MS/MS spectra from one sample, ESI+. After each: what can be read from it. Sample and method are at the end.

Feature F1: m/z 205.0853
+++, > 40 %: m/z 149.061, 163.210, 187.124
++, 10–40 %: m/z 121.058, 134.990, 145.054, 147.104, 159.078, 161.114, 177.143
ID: The ion is C12H13O3+. This scan alone may not settle the call. Much of the strong signal is not assigned to this ion. Eluted at 36.2 min.

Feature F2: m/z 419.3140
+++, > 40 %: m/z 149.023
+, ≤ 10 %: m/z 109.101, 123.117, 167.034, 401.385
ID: Likely formula C26H42O4 ([M+H]+, ion C26H43O4+). Class: Benzene and substituted derivatives. Confidence 0.95. Eluted at 37.8 min.
Fragment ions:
- m/z 167.034 C8H7O4+
- m/z 149.023 C8H5O3+
- m/z 123.117 C9H15+
Possible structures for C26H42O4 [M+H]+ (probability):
- Diisononyl phthalate, CC(C)CCCCCCOC(=O)c1ccccc1C(=O)OCCCCCCC(C)C: 0.18
- 2-(16-methylheptadecoxycarbonyl)benzoic acid, CC(C)CCCCCCCCCCCCCCCOC(=O)c1ccccc1C(=O)O: 0.05
- Octyl decyl phthalate, CCCCCCCCCCOC(=O)c1ccccc1C(=O)OCCCCCCCC: 0.05
- 2-octadecoxycarbonylbenzoic acid, CCCCCCCCCCCCCCCCCCOC(=O)c1ccccc1C(=O)O: 0.04
- other: 0.68

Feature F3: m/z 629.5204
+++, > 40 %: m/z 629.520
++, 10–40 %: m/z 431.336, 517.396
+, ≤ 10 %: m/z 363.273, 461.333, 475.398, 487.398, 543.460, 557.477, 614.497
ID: Likely inorganic or metal-containing ion. This scan alone may not settle the call. Confidence 0.73. Eluted at 34.3 min.

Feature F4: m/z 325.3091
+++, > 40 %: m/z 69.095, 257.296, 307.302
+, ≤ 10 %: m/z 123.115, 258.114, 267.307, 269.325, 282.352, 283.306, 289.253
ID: Ion formula probably C21H41O2+. This scan alone may not settle the call. Much of the strong signal is not assigned to this ion. Eluted at 34.6 min.

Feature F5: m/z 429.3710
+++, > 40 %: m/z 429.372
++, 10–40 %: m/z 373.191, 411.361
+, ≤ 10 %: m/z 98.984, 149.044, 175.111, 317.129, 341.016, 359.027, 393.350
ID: Likely formula C29H48O2 ([M+H]+, ion C29H49O2+). Eluted at 36.4 min.

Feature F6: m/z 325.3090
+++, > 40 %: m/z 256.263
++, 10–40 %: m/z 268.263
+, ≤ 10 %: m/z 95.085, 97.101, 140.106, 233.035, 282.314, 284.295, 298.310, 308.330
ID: Ion formula probably C21H41O2+. Another ion of the same compound would help confirm this. Much of the strong signal is not assigned to this ion. Eluted at 34.5 min.

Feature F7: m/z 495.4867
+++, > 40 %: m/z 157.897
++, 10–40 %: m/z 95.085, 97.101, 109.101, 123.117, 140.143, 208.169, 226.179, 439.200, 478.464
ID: Likely formula C31H62N2O2 ([M+H]+, ion C31H63N2O2+). This scan alone may not settle the call. Confidence 0.76. Eluted at 37.7 min.
Fragment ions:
- m/z 226.179 C13H24NO2+
- m/z 208.169 C13H22NO+
- m/z 140.143 C9H18N+
- m/z 123.117 C9H15+
- m/z 109.101 C8H13+
- m/z 97.101 C7H13+
- m/z 95.085 C7H11+

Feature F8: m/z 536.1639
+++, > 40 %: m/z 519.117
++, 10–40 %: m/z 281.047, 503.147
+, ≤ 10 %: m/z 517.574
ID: Likely siloxane background ion. This scan alone may not settle the call. Confidence 0.93. Eluted at 34.4 min.

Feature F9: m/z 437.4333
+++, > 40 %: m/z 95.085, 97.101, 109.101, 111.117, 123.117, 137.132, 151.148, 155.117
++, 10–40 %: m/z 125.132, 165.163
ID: Likely formula C29H56O2 ([M+H]+, ion C29H57O2+). Confidence 0.85. Eluted at 37.4 min.
Fragment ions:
- m/z 165.163 C12H21+
- m/z 151.148 C11H19+
- m/z 137.132 C10H17+
- m/z 125.132 C9H17+
- m/z 123.117 C9H15+
- m/z 111.117 C8H15+
- m/z 109.101 C8H13+
- m/z 97.101 C7H13+
- m/z 95.085 C7H11+

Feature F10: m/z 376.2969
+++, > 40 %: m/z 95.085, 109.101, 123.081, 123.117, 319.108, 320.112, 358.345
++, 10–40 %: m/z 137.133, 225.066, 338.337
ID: By mass alone: 123.117 C9H15+, 123.081 C8H11O+, 109.101 C8H13+, 95.085 C7H11+. Eluted at 37.7 min.

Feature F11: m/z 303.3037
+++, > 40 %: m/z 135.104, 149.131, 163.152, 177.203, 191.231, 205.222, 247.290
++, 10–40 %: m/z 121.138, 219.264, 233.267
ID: The ion is C22H39+. This scan alone may not settle the call. Much of the strong signal is not assigned to this ion. Eluted at 37.5 min.

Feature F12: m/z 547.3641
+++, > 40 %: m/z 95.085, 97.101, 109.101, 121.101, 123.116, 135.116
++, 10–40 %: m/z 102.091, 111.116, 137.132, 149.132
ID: By mass alone: 149.132 C11H17+, 137.132 C10H17+, 135.116 C10H15+, 123.116 C9H15+, 121.101 C9H13+, 111.116 C8H15+, 109.101 C8H13+, 102.091 C5H12NO+, 97.101 C7H13+, 95.085 C7H11+. Eluted at 37.7 min.

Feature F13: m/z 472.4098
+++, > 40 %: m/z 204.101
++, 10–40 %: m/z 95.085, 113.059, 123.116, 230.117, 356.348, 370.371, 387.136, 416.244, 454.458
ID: By mass alone: 123.116 C9H15+, 95.085 C7H11+. Eluted at 34.3 min.

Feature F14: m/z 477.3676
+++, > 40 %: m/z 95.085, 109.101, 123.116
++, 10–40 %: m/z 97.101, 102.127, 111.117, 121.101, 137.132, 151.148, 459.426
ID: By mass alone: 151.148 C11H19+, 137.132 C10H17+, 123.116 C9H15+, 121.101 C9H13+, 111.117 C8H15+, 109.101 C8H13+, 102.127 C6H16N+, 97.101 C7H13+, 95.085 C7H11+. Formula candidates: C28H49N2O4+ (87% of fragment height). Eluted at 37.2 min.

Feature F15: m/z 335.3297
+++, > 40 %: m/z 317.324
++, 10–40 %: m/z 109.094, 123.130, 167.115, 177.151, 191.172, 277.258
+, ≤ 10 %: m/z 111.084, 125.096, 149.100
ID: Ion formula probably C23H43O+. Another ion of the same compound would help confirm this. Much of the strong signal is not assigned to this ion. Eluted at 35.9 min.

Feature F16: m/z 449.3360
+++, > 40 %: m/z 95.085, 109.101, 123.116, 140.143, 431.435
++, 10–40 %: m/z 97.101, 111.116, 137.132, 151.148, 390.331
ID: Formula candidates: C26H45N2O4+ (78% of fragment height). Top candidate: [M+H]+ of C26H44N2O4. Under C26H45N2O4+: peaks explained: 151.148 C11H19+, 140.143 C9H18N+, 137.132 C10H17+, 123.116 C9H15+, 111.116 C8H15+, 109.101 C8H13+, 97.101 C7H13+, 95.085 C7H11+. Eluted at 37.9 min.

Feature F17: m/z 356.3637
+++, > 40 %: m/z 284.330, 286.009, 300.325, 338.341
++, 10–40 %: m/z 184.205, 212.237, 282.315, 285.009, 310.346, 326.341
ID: No confident match or formula. Eluted at 35.2 min.

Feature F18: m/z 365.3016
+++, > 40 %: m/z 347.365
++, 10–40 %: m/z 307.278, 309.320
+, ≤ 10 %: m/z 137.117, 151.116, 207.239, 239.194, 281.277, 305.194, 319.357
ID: The ion is C23H41O3+. This scan alone may not settle the call. Much of the strong signal is not assigned to this ion. Eluted at 34.3 min.

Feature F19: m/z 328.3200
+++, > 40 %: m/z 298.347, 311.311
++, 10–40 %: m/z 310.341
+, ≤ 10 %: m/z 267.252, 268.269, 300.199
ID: Ion formula probably C20H42NO2+. Much of the strong signal is not assigned to this ion. Eluted at 35.2 min.

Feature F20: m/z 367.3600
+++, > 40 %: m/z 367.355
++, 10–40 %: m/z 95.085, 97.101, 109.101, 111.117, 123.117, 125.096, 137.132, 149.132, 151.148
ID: By mass alone: 151.148 C11H19+, 149.132 C11H17+, 137.132 C10H17+, 123.117 C9H15+, 111.117 C8H15+, 109.101 C8H13+, 97.101 C7H13+, 95.085 C7H11+. Eluted at 35.2 min.

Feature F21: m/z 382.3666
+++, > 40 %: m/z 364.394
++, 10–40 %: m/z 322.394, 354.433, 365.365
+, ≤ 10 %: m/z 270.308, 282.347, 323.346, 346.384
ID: Ion formula probably C24H48NO2+. This scan alone may not settle the call. Much of the strong signal is not assigned to this ion. Eluted at 35.9 min.

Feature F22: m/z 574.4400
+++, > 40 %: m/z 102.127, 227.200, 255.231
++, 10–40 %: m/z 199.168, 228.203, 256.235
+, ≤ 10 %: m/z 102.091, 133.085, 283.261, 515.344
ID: By mass alone: 102.127 C6H16N+, 102.091 C5H12NO+. Eluted at 36.6 min.

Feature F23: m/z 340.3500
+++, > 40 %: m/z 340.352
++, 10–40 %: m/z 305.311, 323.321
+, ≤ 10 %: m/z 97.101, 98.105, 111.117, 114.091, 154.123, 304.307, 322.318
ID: By mass alone: 111.117 C8H15+, 97.101 C7H13+. Eluted at 37.9 min.

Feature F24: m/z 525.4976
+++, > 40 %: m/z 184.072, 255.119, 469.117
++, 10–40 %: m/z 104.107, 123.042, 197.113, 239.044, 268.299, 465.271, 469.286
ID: By mass alone: 104.107 C5H14NO+. Eluted at 36.1 min.

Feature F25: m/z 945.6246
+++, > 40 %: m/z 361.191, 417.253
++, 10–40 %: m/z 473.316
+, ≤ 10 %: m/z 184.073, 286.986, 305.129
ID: Ion formula probably C58H91O6P2+. Class: Benzene and substituted derivatives. Confidence 0.65. Eluted at 36.8 min.
Possible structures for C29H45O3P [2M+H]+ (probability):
- bis(2,4-ditert-butylphenyl) methyl phosphite, COP(Oc1ccc(C(C)(C)C)cc1C(C)(C)C)Oc1ccc(C(C)(C)C)cc1C(C)(C)C: 0.29
- CC(C)(C)c1ccc(OP(C)(=O)Oc2ccc(C(C)(C)C)cc2C(C)(C)C)c(C(C)(C)C)c1: 0.11
- other: 0.60

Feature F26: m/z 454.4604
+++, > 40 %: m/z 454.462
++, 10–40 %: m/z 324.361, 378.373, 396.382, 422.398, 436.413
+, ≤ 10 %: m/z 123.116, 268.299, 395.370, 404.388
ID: Ion formula probably C29H60NO2+. Eluted at 37.6 min.

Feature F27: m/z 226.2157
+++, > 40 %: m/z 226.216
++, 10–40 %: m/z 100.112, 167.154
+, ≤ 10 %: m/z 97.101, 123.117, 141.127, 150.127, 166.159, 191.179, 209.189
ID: Ion formula probably C14H28NO+. The call may need more than this one scan. Confidence 0.83. Eluted at 37.8 min.
Fragment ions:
- m/z 226.216 precursor
- m/z 209.189 C14H25O+
- m/z 191.179 C14H23+
- m/z 166.159 C11H20N+
- m/z 141.127 C9H17O+
- m/z 123.117 C9H15+
- m/z 100.112 C6H14N+
- m/z 97.101 C7H13+

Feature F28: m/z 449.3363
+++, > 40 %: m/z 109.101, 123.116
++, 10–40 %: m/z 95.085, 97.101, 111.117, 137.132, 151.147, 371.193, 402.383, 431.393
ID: By mass alone: 151.147 C11H19+, 137.132 C10H17+, 123.116 C9H15+, 111.117 C8H15+, 109.101 C8H13+, 97.101 C7H13+, 95.085 C7H11+. Formula candidates: C26H45N2O4+ (72% of fragment height). Eluted at 36.0 min.

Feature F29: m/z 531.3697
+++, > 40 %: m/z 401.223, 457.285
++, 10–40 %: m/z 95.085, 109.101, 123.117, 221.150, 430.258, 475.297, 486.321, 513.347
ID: By mass alone: 123.117 C9H15+, 109.101 C8H13+, 95.085 C7H11+. Eluted at 36.2 min.

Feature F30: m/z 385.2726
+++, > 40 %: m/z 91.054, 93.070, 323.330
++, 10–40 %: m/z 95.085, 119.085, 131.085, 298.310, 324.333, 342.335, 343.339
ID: Ion formula probably C25H37O3+. Confidence 0.81. Eluted at 35.6 min.
Fragment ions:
- m/z 131.085 C10H11+
- m/z 119.085 C9H11+
- m/z 95.085 C7H11+
- m/z 93.070 C7H9+
- m/z 91.054 C7H7+

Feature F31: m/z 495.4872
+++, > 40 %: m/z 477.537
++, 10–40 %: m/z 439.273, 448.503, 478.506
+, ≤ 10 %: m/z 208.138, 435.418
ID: The ion is C31H63N2O2+. This scan alone may not settle the call. Much of the strong signal is not assigned to this ion. Eluted at 35.1 min.

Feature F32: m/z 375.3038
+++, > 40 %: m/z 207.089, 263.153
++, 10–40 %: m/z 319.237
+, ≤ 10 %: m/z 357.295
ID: Ion formula probably C28H39+. This scan alone may not settle the call. Much of the strong signal is not assigned to this ion. Eluted at 35.2 min.

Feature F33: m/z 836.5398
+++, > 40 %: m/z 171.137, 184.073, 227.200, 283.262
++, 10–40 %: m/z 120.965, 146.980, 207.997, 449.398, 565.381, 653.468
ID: A weak lead: PS 40:6, C46H78NO10P, [M+H]+. Confidence 0.65. Eluted at 37.7 min.
Fragment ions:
- m/z 653.468 C41H66O4P+
- m/z 449.398 C29H53O3+
- m/z 283.262 C18H35O2+
- m/z 227.200 C14H27O2+
- m/z 184.073 C5H15NO4P+
- m/z 171.137 C10H19O2+
- m/z 146.980 C3HNO6+•

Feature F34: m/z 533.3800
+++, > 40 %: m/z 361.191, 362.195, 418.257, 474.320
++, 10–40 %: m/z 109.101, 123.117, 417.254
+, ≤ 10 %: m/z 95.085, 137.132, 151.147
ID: By mass alone: 151.147 C11H19+, 137.132 C10H17+, 123.117 C9H15+, 109.101 C8H13+, 95.085 C7H11+. Eluted at 36.5 min.

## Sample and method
Sample origin: Homo sapiens
Instrument: LTQ Orbitrap Velos
Study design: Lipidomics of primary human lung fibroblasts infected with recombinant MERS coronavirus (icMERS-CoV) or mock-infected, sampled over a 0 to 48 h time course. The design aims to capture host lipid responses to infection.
Treatment: mock infection (control)
Material: primary lung fibroblasts
Method: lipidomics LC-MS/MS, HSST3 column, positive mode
Time: 48 h
Data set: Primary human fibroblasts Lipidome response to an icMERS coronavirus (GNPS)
